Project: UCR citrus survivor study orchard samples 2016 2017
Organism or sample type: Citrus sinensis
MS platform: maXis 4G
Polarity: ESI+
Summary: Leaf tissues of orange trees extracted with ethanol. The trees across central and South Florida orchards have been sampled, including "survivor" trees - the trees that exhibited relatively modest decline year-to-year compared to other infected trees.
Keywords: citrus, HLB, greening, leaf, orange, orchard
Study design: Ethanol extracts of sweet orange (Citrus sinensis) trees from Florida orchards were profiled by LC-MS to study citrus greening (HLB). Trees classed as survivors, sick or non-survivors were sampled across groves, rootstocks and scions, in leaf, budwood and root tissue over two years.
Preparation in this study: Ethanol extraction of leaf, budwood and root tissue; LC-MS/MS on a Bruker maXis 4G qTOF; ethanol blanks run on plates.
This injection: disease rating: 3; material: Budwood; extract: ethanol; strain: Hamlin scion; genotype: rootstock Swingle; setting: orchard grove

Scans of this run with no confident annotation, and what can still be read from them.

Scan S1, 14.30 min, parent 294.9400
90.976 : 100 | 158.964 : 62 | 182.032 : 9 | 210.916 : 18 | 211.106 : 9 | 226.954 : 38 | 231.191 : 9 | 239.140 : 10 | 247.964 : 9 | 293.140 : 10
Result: Reads as inorganic or metal-containing ion.

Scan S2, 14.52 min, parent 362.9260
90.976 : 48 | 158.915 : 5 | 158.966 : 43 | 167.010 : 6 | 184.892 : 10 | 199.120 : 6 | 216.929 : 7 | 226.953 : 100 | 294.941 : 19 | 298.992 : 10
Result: Reads as inorganic or metal-containing ion.

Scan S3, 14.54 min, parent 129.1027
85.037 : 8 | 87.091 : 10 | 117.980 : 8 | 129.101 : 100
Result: Composition C6H13N2O+; not identified further. This scan alone may not settle the call.

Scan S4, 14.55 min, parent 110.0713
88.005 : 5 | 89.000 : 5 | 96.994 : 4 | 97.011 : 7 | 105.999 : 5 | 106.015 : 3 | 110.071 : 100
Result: Likely formula C5H7N3 ([M+H]+, ion C5H8N3+).

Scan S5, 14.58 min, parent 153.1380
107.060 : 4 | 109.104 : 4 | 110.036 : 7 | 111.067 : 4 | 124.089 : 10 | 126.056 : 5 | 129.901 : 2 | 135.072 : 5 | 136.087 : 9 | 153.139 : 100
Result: Tentative composition C9H17N2+. This scan alone may not settle the call.

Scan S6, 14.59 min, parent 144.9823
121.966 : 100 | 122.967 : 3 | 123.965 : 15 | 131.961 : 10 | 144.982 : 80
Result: Reads as inorganic or metal-containing ion.

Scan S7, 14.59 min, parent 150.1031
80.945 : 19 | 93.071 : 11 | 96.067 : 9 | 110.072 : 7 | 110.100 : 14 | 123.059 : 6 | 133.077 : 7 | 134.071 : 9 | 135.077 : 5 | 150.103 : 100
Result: Composition C8H12N3+; not identified further. This scan alone may not settle the call.

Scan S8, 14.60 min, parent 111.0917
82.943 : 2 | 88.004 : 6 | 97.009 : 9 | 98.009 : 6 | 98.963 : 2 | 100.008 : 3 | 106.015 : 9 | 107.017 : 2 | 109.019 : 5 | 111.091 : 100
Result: Tentative composition C6H11N2+. This scan alone may not settle the call.

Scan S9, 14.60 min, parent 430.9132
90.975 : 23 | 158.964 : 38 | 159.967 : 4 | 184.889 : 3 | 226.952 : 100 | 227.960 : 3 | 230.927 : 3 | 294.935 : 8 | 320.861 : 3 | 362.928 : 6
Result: Reads as inorganic or metal-containing ion.

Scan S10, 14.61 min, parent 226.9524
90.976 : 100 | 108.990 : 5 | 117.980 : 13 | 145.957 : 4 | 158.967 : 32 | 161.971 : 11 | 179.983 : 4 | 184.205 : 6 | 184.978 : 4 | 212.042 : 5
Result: Reads as inorganic or metal-containing ion.

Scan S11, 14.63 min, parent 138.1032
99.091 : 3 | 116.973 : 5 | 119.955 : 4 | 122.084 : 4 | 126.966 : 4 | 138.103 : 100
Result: Tentative composition C7H12N3+.

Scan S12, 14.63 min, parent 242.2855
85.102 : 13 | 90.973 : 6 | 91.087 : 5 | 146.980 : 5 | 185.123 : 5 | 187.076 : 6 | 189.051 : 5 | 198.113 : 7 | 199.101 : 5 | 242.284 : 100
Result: Composition C16H36N+; not identified further. This scan alone may not settle the call.

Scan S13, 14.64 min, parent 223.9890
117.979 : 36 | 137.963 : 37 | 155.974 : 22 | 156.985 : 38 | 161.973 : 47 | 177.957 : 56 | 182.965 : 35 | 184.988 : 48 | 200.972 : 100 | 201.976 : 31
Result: Reads as inorganic or metal-containing ion.

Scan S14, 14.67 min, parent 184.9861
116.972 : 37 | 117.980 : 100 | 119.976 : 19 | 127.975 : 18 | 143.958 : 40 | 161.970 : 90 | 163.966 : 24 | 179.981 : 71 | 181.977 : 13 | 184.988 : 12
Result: Reads as inorganic or metal-containing ion.

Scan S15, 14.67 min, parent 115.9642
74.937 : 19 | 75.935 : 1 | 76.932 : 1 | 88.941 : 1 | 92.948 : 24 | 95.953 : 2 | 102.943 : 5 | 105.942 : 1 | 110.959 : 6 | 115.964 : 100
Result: Reads as inorganic or metal-containing ion.
